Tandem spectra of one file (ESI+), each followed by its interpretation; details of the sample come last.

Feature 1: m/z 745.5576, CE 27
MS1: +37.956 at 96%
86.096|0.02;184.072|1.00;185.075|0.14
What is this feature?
Tentative composition C41H79NO8P+. It comes off at 632 s.

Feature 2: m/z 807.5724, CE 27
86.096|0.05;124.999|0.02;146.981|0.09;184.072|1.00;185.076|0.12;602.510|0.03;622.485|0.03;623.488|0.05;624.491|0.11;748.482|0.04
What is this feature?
Probably PC 38:6, C46H80NO8P, as [M+H]+. What was isolated is the M+1 isotope of that ion. It comes off at 633 s.

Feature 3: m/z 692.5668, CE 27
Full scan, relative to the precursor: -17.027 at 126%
81.069|0.04 "C6H9+";83.060|0.09 "C4H7N2+";84.044|0.14 "C4H6NO+";95.085|0.05 "C7H11+";101.070|0.09 "C4H9N2O+";102.054|0.06 "C4H8NO2+";109.100|0.04 "C8H13+";129.065|0.70 "C5H9N2O2+";130.049|0.92 "C5H8NO3+";131.052|0.10
147.075|0.60 "C5H11N2O3+";148.079|0.08;184.072|1.00 "C5H15NO4P+";185.075|0.18;186.076|0.15;243.209|0.04 "C18H27+";261.219|0.15 "C18H29O+";262.223|0.09;309.277|0.08 "C20H37O2+";408.293|0.06
410.306|0.05;577.506|0.29
Identity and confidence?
Tentative composition C37H79N3O6P+. This ion alone may not settle the call. It comes off at 633 s.

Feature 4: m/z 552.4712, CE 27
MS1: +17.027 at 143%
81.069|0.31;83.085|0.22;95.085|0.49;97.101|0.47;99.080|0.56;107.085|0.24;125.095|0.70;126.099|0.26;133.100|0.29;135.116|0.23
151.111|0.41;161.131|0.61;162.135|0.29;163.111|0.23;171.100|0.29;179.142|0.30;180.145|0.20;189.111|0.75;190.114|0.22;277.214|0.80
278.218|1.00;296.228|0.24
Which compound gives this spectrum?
Tentative composition C34H63O5+. What was isolated is the M+1 isotope of that ion. It comes off at 635 s.

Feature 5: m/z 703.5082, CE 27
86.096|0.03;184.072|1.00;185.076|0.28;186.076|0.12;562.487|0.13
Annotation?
Composition C38H73NO8P+; not identified further. Likely class: Glycerophospholipids. What was isolated is the M+1 isotope of that ion. The spectrum may be mixed. It comes off at 635 s.

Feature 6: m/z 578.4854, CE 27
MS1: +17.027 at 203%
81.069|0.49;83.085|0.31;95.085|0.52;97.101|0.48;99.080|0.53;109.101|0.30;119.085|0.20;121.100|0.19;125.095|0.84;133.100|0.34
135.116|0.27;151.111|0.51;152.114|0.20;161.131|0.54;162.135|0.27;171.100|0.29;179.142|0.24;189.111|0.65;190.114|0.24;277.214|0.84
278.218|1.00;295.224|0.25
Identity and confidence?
Fragments with one fitting formula: 171.100 C9H15O3+, 161.131 C12H17+, 151.111 C10H15O+, 135.116 C10H15+, 133.100 C10H13+, 125.095 C8H13O+, 121.100 C9H13+, 119.085 C9H11+, 109.101 C8H13+, 99.080 C6H11O+, 97.101 C7H13+, 95.085 C7H11+, 83.085 C6H11+, 81.069 C6H9+. It comes off at 639 s.

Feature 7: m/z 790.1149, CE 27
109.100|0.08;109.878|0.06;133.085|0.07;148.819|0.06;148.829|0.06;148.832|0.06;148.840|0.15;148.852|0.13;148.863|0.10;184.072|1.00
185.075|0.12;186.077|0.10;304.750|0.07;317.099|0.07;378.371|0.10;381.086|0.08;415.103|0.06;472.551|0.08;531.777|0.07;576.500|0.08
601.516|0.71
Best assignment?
Fragments with one fitting formula: 133.085 C6H13O3+, 109.100 C8H13+. It comes off at 639 s.

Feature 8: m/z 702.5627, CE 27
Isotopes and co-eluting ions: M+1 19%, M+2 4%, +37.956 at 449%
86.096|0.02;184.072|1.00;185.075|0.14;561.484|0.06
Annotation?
Lipid SM 34:2;O2 (C39H77N2O6P, [M+H]+); chains and positions are not fixed. What was isolated is the M+1 isotope of that ion. It comes off at 639 s.

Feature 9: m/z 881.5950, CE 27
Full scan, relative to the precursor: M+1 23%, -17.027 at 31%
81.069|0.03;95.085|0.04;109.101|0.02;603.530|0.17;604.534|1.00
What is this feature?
Composition C45H87NO13P+; not identified further. What was isolated is the M+1 isotope of that ion. It comes off at 639 s.

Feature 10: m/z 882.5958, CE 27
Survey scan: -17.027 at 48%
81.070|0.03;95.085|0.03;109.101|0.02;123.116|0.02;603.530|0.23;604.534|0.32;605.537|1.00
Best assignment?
A weak lead: PI 36:2, C45H83O13P, [M+NH4]+. What was isolated is the M+2 isotope of that ion. It comes off at 640 s.

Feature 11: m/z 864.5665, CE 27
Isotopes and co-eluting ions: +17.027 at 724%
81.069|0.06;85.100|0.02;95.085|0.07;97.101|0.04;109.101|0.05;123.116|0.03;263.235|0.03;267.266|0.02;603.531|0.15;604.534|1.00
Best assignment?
Composition C45H84O13P+; not identified further. What was isolated is the M+1 isotope of that ion. It comes off at 641 s.

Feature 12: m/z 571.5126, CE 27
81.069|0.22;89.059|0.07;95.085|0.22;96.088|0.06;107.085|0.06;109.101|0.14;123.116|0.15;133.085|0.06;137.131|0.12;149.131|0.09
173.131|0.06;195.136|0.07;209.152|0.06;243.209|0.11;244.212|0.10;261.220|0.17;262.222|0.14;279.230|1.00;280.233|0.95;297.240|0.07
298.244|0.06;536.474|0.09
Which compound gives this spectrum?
Ion C34H68NO5+, likely [M+NH4]+ of C34H64O5; structure open. What was isolated is the M+1 isotope of that ion. It comes off at 642 s.

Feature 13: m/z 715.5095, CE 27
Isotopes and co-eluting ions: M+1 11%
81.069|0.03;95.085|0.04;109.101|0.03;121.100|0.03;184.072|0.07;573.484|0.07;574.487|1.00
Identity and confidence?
Composition C39H73NO8P+; not identified further. What was isolated is the M+1 isotope of that ion. It comes off at 644 s.

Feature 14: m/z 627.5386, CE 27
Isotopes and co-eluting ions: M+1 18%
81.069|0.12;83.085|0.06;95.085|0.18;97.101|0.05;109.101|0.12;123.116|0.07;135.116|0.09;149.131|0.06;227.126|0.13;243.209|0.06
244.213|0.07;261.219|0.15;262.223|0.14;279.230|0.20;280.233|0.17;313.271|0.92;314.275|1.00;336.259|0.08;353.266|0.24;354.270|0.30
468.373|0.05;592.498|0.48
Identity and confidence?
Composition C37H72NO6+; not identified further. What was isolated is the M+1 isotope of that ion. It comes off at 644 s.

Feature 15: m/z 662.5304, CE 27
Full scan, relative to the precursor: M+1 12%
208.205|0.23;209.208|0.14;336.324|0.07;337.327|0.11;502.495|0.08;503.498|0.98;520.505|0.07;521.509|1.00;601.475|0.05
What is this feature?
Composition C36H74N2O6P+; not identified further. What was isolated is the M+1 isotope of that ion. It comes off at 644 s.

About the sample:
Organism: Helicoverpa armigera
Mass spectrometer: Thermo Fusion Tribrid Orbitrap
Treatment: artificial diet (control)
Method: positive mode
Time: early response (0.5-6 h)
Material: whole larvae
Medium: artificial diet
This injection: sample source: Early
Title: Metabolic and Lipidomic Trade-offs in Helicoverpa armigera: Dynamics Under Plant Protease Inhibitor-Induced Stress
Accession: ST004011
